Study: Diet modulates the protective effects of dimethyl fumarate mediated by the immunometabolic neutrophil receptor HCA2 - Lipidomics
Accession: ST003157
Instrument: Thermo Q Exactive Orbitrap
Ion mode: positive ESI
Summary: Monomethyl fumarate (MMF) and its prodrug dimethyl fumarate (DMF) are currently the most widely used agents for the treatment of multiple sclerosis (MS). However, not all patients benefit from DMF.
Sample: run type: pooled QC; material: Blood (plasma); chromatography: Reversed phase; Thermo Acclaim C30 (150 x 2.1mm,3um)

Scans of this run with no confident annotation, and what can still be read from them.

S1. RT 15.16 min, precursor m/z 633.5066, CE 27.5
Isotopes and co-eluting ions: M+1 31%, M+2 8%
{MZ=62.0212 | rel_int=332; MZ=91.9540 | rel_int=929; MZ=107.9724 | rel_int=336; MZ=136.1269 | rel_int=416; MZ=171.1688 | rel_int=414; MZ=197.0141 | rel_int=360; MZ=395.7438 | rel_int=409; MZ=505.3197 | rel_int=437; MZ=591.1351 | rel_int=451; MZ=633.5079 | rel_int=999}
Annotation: Tentative composition C37H70NaO6+. A better scan would help confirm this. Some main peaks are unassigned, so the spectrum may be mixed.

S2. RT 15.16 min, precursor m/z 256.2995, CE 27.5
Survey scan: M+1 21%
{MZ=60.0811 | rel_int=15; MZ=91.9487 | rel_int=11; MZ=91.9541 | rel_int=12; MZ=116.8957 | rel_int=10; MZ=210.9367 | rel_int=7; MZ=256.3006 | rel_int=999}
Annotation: Ion formula C17H38N+; adduct and structure open.

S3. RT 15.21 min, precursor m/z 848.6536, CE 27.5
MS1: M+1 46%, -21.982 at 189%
{MZ=86.0968 | rel_int=122 | label=C5H12N+; MZ=91.9500 | rel_int=225; MZ=146.9823 | rel_int=145 | label=C2H5NaO4P+; MZ=184.0744 | rel_int=999; MZ=454.0519 | rel_int=86; MZ=525.8704 | rel_int=100; MZ=780.3273 | rel_int=91}
Annotation: Tentative composition C48H92NNaO7P+. Another ion of the same compound would help confirm this. (p = 0.63)

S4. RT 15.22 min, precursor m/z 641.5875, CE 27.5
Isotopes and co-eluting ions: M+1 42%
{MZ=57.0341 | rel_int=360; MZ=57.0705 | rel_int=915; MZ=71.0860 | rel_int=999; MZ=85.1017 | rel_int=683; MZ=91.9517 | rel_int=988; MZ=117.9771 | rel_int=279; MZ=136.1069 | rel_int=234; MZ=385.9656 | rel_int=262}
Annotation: Unknown.

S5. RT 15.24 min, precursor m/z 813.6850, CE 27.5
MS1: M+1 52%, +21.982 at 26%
{MZ=86.0967 | rel_int=39; MZ=184.0741 | rel_int=999 | label=C5H15NO4P+}
Annotation: Likely formula C47H93N2O6P ([M+H]+, ion C47H94N2O6P+). Class: Sphingolipids. (p = 0.88)

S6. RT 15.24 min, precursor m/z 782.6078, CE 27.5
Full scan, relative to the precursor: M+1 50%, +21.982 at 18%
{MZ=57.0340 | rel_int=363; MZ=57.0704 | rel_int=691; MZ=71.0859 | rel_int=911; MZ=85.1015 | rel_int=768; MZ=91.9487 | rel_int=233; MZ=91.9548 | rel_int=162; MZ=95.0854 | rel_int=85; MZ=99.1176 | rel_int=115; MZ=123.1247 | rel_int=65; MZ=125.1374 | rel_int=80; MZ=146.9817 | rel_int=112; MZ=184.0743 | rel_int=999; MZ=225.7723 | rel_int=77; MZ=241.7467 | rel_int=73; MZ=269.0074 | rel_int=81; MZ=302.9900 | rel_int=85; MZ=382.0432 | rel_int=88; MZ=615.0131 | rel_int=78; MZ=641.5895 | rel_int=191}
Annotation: Mass differences fit C2H8NO4P to 641.5895.

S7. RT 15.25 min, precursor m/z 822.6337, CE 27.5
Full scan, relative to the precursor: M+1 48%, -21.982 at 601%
{MZ=57.0702 | rel_int=225 | label=C4H9+; MZ=71.0857 | rel_int=304 | label=C5H11+; MZ=85.1013 | rel_int=271 | label=C6H13+; MZ=86.0966 | rel_int=230 | label=C5H12N+; MZ=91.9491 | rel_int=848; MZ=146.9826 | rel_int=999 | label=C2H5NaO4P+; MZ=184.0740 | rel_int=990; MZ=331.1881 | rel_int=241; MZ=617.5919 | rel_int=247; MZ=639.5758 | rel_int=459 | label=C43H75O3+; MZ=707.4402 | rel_int=258; MZ=763.5583 | rel_int=465}
Annotation: Tentative composition C46H90NNaO7P+. Class: Glycerophospholipids. (p = 0.79)

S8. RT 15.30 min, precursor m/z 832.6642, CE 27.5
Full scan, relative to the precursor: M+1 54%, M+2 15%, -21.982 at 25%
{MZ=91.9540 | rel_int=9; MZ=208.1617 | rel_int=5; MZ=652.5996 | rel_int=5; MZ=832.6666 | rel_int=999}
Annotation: Tentative composition C48H91NNaO8+. Another ion of the same compound would help confirm this.

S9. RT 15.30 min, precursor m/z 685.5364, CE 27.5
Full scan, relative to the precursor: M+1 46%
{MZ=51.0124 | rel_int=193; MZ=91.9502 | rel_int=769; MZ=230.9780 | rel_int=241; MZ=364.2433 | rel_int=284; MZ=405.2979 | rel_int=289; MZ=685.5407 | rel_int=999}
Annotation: Tentative composition C41H74NaO6+. Another ion of the same compound would help confirm this.

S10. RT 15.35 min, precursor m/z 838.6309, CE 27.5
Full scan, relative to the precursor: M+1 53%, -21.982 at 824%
{MZ=59.9101 | rel_int=59; MZ=86.0970 | rel_int=241 | label=C5H12N+; MZ=91.9484 | rel_int=165; MZ=91.9545 | rel_int=128; MZ=146.9824 | rel_int=999 | label=C2H5NaO4P+; MZ=184.0748 | rel_int=240; MZ=186.9332 | rel_int=77; MZ=443.7447 | rel_int=100; MZ=546.6971 | rel_int=107; MZ=633.5798 | rel_int=133; MZ=655.5687 | rel_int=241}
Annotation: Probably PC 38:1, C46H90NO8P, as [M+Na]+. Another ion of the same compound would help confirm this. (p = 0.89)

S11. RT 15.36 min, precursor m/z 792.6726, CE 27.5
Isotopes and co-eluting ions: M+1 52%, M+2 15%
{MZ=184.0741 | rel_int=125 | label=C9H12O4+•; MZ=185.0774 | rel_int=25; MZ=252.2694 | rel_int=103 | label=C17H34N+; MZ=264.2695 | rel_int=999 | label=C18H34N+; MZ=282.2799 | rel_int=74 | label=C18H36NO+; MZ=614.6239 | rel_int=33}
Annotation: Probably HexCer 42:2;O2, C48H91NO8, as [M+H-H2O]+. (p = 0.81)

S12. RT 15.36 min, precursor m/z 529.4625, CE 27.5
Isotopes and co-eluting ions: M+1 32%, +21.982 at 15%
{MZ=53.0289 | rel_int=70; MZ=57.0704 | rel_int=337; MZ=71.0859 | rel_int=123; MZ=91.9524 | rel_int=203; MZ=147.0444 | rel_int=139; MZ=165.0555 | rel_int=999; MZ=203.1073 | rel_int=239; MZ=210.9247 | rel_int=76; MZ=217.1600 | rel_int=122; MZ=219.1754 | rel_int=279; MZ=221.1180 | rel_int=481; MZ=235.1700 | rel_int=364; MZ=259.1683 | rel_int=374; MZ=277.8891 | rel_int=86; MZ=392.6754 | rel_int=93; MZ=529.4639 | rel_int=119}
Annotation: Unknown.

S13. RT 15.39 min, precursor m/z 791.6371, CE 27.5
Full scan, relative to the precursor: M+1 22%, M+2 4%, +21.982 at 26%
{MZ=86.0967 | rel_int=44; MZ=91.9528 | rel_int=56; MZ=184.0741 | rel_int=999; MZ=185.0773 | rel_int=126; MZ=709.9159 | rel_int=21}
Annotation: Ion formula C44H89NO8P+; adduct and structure open. Class: Glycerophospholipids. The selected precursor is its M+1 isotope peak. (p = 0.91)

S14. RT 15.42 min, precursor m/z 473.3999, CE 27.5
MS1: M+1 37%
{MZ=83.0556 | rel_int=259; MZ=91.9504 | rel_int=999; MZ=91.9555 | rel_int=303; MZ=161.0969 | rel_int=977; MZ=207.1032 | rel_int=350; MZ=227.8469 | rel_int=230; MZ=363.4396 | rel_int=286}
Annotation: Tentative composition C31H53O3+. A better scan would help confirm this. Some main peaks are unassigned, so the spectrum may be mixed.

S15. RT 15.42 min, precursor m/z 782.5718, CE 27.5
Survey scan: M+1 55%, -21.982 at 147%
{MZ=58.9546 | rel_int=49; MZ=71.0857 | rel_int=71 | label=C5H11+; MZ=82.9244 | rel_int=54; MZ=91.9531 | rel_int=170; MZ=146.9820 | rel_int=56; MZ=184.0739 | rel_int=999 | label=C5H15NO4P+}
Annotation: Likely formula C44H80NO8P ([M+H]+, ion C44H81NO8P+). Class: Glycerophospholipids. (p = 0.81)
